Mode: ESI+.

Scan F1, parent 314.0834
104.1088|3;118.0856|5 "C5H12NO2+";136.0771|4 "C8H10NO+";138.0626|3;143.0319|3
152.0316|3;154.0922|3;156.0705|2;169.0882|3;184.0591|7
185.0431|4;186.0546|2;186.0819|4;196.0912|5;224.0486|21
225.0566|3;234.0418|3;234.0779|4;236.0557|4 "C11H10NO5+ loss of H7NaO3";254.1355|2
270.1494|2;278.0658|13;295.9973|5;296.0729|95 "C11H15NNaO7+ loss of H2O";297.0398|3
297.0797|15;298.0800|3;314.0832|100 "C11H17NNaO8+ (precursor)"
Annotation: Tentatively N-Fructosyl pyroglutamate, O=C(O)C1CCC(=O)N1CC1(O)OC(CO)C(O)C1O or a related isomer (C11H17NO8, [M+Na]+). Observed at 21 s.
Structure candidates for C11H17NO8 [M+Na]+, most likely first: N-Fructosyl pyroglutamate, O=C(O)C1CCC(=O)N1CC1(O)OC(CO)C(O)C1O 17%; O=C(O)C1CCC(=O)N1CC1(O)OCC(O)C(O)C1O 9%; other 74%

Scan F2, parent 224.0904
96.0805|3;103.0545|7 "C8H7+";105.0697|20 "C8H9+";106.0704|5;108.0566|4
110.0712|3;115.0526|9 "C9H7+";117.0554|12 "C5H9O3+";119.0716|6 "C5H11O3+";120.0814|4
125.0731|3;130.0644|21 "C9H8N+ loss of C2H6O4";131.0702|6;132.0807|100 "C9H10N+ loss of C2H4O4";133.0821|8
135.0911|3;149.0149|3;151.0924|3;153.0425|4;154.0755|5
160.0399|3;162.0575|6;163.0872|3;178.0841|33 "C10H12NO2+ loss of CH2O2";179.0943|7
181.0992|4;206.0791|3;207.0696|3
Annotation: Tentatively 2-(carboxymethylamino)-3-phenylpropanoic acid, O=C(O)CNC(Cc1ccccc1)C(=O)O (C11H13NO4, [M+H]+). Observed at 31 s.
Structure candidates for C11H13NO4 [M+H]+, most likely first: 2-(carboxymethylamino)-3-phenylpropanoic acid, O=C(O)CNC(Cc1ccccc1)C(=O)O 58%; other 42%

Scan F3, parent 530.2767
126.0221|100 "C2H8NO3S+";183.1152|19 "C14H15+";187.1469|20 "C14H19+";195.1179|21;199.1459|18 "C15H19+"
208.0599|40 "C10H10NO4+";209.1309|19 "C16H17+";211.1442|24;213.1285|30;213.1640|21 "C16H21+"
215.1401|19 "C15H19O+";229.1611|18 "C13H25OS+";255.1738|25 "C18H23O+";281.2254|19 "C21H29+";305.2252|23 "C23H29+"
317.2277|20;323.2391|87;333.2202|21;335.2350|56 "C24H31O+";351.2314|32
369.2433|27;448.2464|73;449.2519|26;458.2261|20;460.2423|26
476.2482|48 "C26H38NO5S+ loss of 3 H2O";478.2585|18;494.2581|31 "C26H40NO6S+ loss of 2 H2O"
Annotation: Tentative composition C26H44NO8S+. Class: Steroids and steroid derivatives. A better scan would help confirm this. Observed at 212 s.

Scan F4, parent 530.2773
126.0223|100 "C2H8NO3S+";145.1001|30 "C11H13+";147.1184|22 "C8H19S+";159.1179|34 "C12H15+";161.1308|25 "C12H17+"
173.1291|24;185.1335|24;199.1472|35 "C15H19+";206.0496|26 "C7H12NO4S+";208.0627|48 "C7H14NO4S+"
213.1657|52;224.0593|38 "C7H14NO5S+";227.1790|28 "C17H23+";229.1528|41;253.1963|39
273.1847|56;307.2469|26;323.2372|30;333.2181|25 "C24H29O+";335.2335|30 "C24H31O+"
351.2289|50 "C24H31O2+";352.2338|20;369.2357|20;458.2389|22 "C26H36NO4S+ loss of H8O4";460.2504|24
476.2416|30 "C26H38NO5S+ loss of 3 H2O";478.2592|50;496.2763|19
Annotation: Tentative composition C26H44NO8S+. Observed at 220 s.

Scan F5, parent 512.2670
126.0203|100 "C2H8NO3S+";133.0997|30 "C10H13+";145.1017|30 "C11H13+";157.0945|22;159.1144|37
171.1155|25 "C13H15+";185.1285|26;197.1266|30;199.1535|28;208.0672|48
211.1496|28;213.1654|22;223.1470|29 "C17H19+";224.0569|34;227.1829|26 "C14H27S+"
253.1946|29 "C19H25+";279.2132|24;291.2114|28 "C19H31S+";305.2214|35;323.2341|42 "C23H31O+"
333.2219|28;351.2278|22 "C24H31O2+";384.2490|47;458.2328|39 "C26H36NO4S+ loss of 3 H2O";476.2483|49 "C26H38NO5S+ loss of 2 H2O"
477.2567|33;494.2572|42 "C26H40NO6S+ loss of H2O";510.2526|33
Annotation: C26H42NO7S+; most likely C26H41NO7S as [M+H]+. No structure assigned. Observed at 223 s.

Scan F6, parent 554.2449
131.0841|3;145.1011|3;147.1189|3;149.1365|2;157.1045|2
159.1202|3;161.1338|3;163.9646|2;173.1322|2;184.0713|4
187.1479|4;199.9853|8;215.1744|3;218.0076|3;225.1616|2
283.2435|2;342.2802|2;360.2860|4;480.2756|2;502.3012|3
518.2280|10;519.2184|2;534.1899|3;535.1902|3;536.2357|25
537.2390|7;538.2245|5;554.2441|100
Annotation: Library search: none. No confident formula. Precursor loses H2O to 536.2357, 2 H2O to 518.2280. Observed at 254 s.

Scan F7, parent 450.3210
107.0846|14 "C8H11+";119.0853|13 "C9H11+";121.1028|14 "C9H13+";133.1034|14;145.1022|16 "C11H13+"
147.1156|20 "C11H15+";149.1346|34;159.1177|22 "C12H15+";161.1346|30;163.1104|13 "C11H15O+"
168.1386|15 "C10H18NO+";175.1480|30 "C13H19+";177.1286|29 "C12H17O+";185.1267|14;187.1474|15 "C14H19+"
189.1663|20;201.1623|43 "C15H21+";213.1604|13;215.1788|36 "C16H23+";229.1577|22 "C16H21O+"
229.1908|17;243.1705|14;321.2193|15 "C23H29O+";321.2539|39 "C24H33+";339.2656|55 "C24H35O+"
356.2911|100;357.2929|24;414.3006|21 "C26H40NO3+ loss of 2 H2O"
Annotation: [M+H]+ of C26H43NO5; probably Glycoursodeoxycholic acid, CC(CCC(=O)NCC(=O)O)C1CCC2C3C(O)CC4CC(O)CCC4(C)C3CCC12C or a near isomer. Observed at 305 s.

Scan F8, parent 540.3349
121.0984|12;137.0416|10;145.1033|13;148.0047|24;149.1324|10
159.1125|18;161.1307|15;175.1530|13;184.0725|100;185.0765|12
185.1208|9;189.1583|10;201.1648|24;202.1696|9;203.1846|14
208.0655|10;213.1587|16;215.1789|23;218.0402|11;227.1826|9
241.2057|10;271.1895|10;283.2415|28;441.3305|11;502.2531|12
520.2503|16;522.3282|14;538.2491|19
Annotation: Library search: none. No confident formula. Precursor loses H2O to 522.3282. Observed at 310 s.

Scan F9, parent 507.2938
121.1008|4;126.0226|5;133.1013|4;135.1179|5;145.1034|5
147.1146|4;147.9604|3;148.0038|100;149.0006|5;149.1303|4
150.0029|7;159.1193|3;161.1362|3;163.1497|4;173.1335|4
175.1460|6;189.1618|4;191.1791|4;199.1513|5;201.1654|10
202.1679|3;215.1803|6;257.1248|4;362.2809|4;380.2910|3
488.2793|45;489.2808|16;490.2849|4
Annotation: Tentative composition C26H45NNaO5S+. What was isolated is the M+1 isotope of that ion. Observed at 319 s.

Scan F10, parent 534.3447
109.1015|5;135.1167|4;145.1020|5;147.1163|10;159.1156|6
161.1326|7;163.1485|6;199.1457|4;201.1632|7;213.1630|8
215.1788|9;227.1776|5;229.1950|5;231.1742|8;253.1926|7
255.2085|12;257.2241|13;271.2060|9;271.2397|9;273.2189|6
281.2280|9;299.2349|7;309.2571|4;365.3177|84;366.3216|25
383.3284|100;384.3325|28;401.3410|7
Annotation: Composition C27H52NO7S+; not identified further. A better scan would help confirm this. Observed at 324 s.

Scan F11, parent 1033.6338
271.2037|3;365.3197|23;366.3216|7;383.3275|100 "C27H43O+";384.3322|28
385.3362|4;401.3388|30 "C27H45O2+";402.3427|9;419.3467|3;463.2853|10
464.2830|6;465.2825|2;480.2749|4;481.2956|50;482.2991|18
483.2976|5
Annotation: Tentative composition C54H97O14S2+. Observed at 326 s.

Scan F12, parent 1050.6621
365.3206|14;366.3240|6;383.3290|71;384.3296|21;385.3357|4
401.3410|42;402.3424|7;418.3689|5;419.3603|4;436.3787|100 "C27H50NO3+"
437.3779|35;438.3797|6;441.3323|23 "C29H45O3+";442.3389|3;454.3805|6
455.3934|3;459.3414|5 "C29H47O4+";463.2875|5;480.2757|7;481.2236|4
481.2984|34;482.2946|7;516.3208|3;517.3135|4;530.2889|3
534.3441|11;535.3408|3;855.7150|3
Annotation: C54H100NO14S2+; most likely C27H48O7S as [2M+NH4]+. No structure assigned. Another ion of the same compound would help confirm this. Observed at 330 s.

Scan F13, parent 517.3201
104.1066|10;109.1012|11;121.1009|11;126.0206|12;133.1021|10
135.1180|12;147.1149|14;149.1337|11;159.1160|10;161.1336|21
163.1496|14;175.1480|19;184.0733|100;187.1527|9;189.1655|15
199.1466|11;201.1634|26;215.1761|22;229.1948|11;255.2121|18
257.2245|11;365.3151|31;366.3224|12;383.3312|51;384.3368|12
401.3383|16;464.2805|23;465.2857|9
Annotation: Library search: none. No confident formula. By mass alone: 163.1496 C12H19+, 149.1337 C11H17+, 135.1180 C10H15+, 104.1066 C5H14NO+. Observed at 332 s.

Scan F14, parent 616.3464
106.0634|3;109.1026|2;122.0584|11 "C7H8NO+";134.0594|5 "C8H8NO+";140.0694|7 "C7H10NO2+"
152.0707|15 "C8H10NO2+";161.1336|2;170.0796|3;188.0920|55 "C8H14NO4+";189.0964|4
206.1007|11 "C8H16NO5+";220.0407|8;243.2078|3;255.2059|3;276.0681|5
294.0696|6;313.2719|100 "C19H37O3+";314.2762|24;315.2795|3;367.3294|4
385.3429|9;443.3454|5;514.2889|10;515.2890|3;532.2206|3
532.3016|16 "C26H47NO8P+ loss of CH8O4";533.3065|5;562.3181|3
Annotation: C27H55NO12P+; most likely C27H54NO12P as [M+H]+. No structure assigned. Class: Glycerophospholipids. Observed at 344 s.
Structure candidates for C27H54NO12P [M+H]+, most likely first: CCCCCCCCCCCCCCCC(=O)OCC(O)COP(=O)(O)OCCNCC1(O)OCC(O)C(O)C1O 41%; CCCCCCCCCCCCCCCC(=O)OC(CO)COP(=O)(O)OCCNCC1(O)OCC(O)C(O)C1O 13%; other 46%

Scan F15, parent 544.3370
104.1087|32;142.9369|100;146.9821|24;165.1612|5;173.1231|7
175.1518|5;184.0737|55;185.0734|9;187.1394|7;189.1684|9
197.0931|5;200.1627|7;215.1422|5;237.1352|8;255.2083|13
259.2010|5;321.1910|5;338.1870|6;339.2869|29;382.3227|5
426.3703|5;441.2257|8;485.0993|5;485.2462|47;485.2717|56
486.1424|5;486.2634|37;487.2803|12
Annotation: Tentative composition C26H52NNaO7P+. Some main peaks are unassigned, so the spectrum may be mixed. Observed at 370 s.

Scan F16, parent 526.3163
95.0847|3;98.9836|7 "H4O4P+";102.0545|3;104.0817|2;104.1060|16 "C5H14NO+"
109.1005|3;124.9979|8 "C2H6O4P+";155.0062|8;173.0244|4;184.0251|5 "C7H6NO5+"
184.0728|100 "C5H15NO4P+";185.0692|6;241.0579|2;292.0916|3;309.2068|6
341.2311|3;341.3038|47 "C21H41O3+";342.3087|12;354.2916|4;523.3411|3
524.3764|7
Annotation: Tentatively the lipid LPS 18:0 (C24H48NO9P, [M+H]+). Observed at 404 s.

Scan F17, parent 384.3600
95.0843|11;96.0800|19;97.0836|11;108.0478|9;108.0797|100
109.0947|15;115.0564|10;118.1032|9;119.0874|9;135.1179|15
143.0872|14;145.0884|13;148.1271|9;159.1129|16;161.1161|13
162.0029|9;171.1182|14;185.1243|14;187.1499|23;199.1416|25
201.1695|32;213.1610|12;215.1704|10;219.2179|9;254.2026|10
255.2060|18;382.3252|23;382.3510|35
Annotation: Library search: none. No confident formula. By mass alone: 135.1179 C10H15+. Observed at 409 s.

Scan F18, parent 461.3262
107.0846|6 "C8H11+";121.1039|6;127.0412|8;135.1147|6 "C10H15+";141.0527|6 "C7H9O3+"
145.1001|6 "C11H13+";147.0760|4;147.1152|7 "C11H15+";149.1285|5;159.1080|7
160.1201|6;161.1315|24 "C12H17+";173.1343|9;174.1334|4;175.1455|6
184.0779|7;199.1405|6;201.1626|7 "C15H21+";213.1535|4;253.1916|6 "C19H25+"
255.2092|100 "C19H27+";256.1848|9;256.2205|15;257.2185|5;273.2213|51 "C19H29O+"
274.2162|19;397.2949|6 "C23H41O5+ loss of C5H4";461.3276|5 "C28H45O5+ (precursor)"
Annotation: Tentative composition C28H45O5+. Observed at 422 s.

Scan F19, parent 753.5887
121.0952|5 "C4H13N2O2+";146.9823|35;182.0338|5;184.0751|12 "C12H10NO+";216.9280|7
217.9269|5;255.1864|5;301.1321|7;304.9787|6;357.2867|6
413.2649|37;414.2069|5;414.2682|12;530.5153|5;548.4316|5
552.4924|5;570.5200|100;571.3349|5;571.5265|36;572.5190|12
694.2972|6;694.5148|90 "C38H74NNaO6P+ loss of C3H9N";695.5198|40;696.5349|11 "C38H76NNaO6P+ loss of C3H7N";697.5182|5 "C37H75N2NaO6P+ loss of C4H8"
751.5063|7;751.5452|8;753.5940|30 "C41H83N2NaO6P+ (precursor)"
Annotation: Probably SM 36:1;O2, C41H83N2O6P, as [M+Na]+. A better scan would help confirm this. Observed at 503 s.

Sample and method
Source given for the study: animalia
MS platform: maXis
Preparation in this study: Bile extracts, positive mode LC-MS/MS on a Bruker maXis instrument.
Method: positive mode LC-MS/MS, maXis
Material: bile
Data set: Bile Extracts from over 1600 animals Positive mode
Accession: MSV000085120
